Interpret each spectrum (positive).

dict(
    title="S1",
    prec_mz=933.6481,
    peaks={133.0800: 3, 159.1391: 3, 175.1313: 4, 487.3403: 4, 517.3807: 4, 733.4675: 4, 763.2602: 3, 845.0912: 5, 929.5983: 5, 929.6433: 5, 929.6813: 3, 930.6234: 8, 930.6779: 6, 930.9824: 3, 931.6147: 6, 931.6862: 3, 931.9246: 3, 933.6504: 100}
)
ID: Best ion formula, uncertain: C48H94NaO15+. This ion alone may not settle the call. RT 515 s.

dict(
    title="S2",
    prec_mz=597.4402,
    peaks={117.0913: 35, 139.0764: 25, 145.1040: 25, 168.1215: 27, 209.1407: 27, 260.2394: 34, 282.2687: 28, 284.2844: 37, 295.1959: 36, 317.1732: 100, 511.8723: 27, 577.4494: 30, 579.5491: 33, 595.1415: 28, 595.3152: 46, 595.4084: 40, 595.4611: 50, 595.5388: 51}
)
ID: By mass alone: 117.0913 C6H13O2+. RT 513 s.

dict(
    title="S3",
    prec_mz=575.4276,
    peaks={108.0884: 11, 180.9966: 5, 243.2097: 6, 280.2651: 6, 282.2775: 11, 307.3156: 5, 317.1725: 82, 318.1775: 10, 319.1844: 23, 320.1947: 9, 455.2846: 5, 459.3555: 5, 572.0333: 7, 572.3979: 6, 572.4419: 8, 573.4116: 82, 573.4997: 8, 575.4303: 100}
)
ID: Best ion formula, uncertain: C35H59O6+. This scan alone may not settle the call. RT 513 s.

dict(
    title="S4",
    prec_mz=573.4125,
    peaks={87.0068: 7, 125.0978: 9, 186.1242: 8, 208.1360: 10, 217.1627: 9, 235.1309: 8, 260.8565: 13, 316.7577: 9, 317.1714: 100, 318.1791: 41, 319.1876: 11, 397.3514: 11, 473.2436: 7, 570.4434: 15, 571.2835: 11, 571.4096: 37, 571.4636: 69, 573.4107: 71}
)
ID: Best ion formula, uncertain: C33H58NaO6+. RT 511 s.

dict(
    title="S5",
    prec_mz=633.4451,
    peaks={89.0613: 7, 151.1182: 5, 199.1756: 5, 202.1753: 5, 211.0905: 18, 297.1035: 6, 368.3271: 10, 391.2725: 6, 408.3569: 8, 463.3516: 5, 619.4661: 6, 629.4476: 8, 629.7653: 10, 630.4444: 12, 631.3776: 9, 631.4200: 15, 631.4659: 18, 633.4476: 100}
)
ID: Best ion formula, uncertain: C39H62NaO5+. This ion alone may not settle the call. RT 512 s.

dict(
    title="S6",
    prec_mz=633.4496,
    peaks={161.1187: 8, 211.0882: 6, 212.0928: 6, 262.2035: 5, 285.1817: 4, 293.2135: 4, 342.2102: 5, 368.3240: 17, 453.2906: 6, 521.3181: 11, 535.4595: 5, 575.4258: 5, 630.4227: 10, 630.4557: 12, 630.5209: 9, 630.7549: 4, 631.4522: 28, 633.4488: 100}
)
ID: Best ion formula, uncertain: C39H62NaO5+. This ion alone may not settle the call. RT 513 s.

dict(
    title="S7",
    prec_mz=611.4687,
    peaks={109.1032: 4, 131.0812: 5, 133.1024: 5, 185.1304: 5, 189.1729: 4, 203.1734: 4, 267.1992: 3, 283.2400: 3, 380.2512: 3, 405.3531: 4, 423.3615: (100, "C30H47O+"), 424.3679: 39, 425.3708: 11, 608.4249: 4, 608.4683: 5, 609.3813: 5, 609.4218: 5, 609.4666: 12}
)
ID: Ion C39H63O5+, likely [M+H]+ of C39H62O5; structure open. Class: Prenol lipids. This scan alone may not settle the call. Estimated probability 0.81. RT 512 s.

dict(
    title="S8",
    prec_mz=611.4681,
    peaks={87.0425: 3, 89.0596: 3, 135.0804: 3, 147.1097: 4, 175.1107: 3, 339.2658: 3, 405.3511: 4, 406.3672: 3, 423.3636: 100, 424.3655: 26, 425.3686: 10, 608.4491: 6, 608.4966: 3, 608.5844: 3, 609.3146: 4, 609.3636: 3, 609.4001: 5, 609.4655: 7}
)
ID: Best ion formula, uncertain: C39H63O5+. This scan alone may not settle the call. RT 512 s.
